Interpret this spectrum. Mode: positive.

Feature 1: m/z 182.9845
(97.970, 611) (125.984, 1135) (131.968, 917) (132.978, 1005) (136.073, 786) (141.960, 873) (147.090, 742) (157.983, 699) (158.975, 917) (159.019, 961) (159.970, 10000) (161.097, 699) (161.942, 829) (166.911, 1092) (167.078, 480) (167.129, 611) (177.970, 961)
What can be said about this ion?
Likely inorganic or metal-containing ion. tR 387 s.

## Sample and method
Organism or sample type: Citrus sinensis
Mass spectrometer: maXis 4G
Preparation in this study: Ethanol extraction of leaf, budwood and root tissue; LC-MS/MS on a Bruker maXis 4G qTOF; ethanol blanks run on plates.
Material: Budwood
Setting: orchard grove
Strain: Ruby Red scion
Health: Sick
Disease rating: 3
Genotype: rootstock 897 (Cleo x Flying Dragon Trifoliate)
Extract: ethanol
Dataset: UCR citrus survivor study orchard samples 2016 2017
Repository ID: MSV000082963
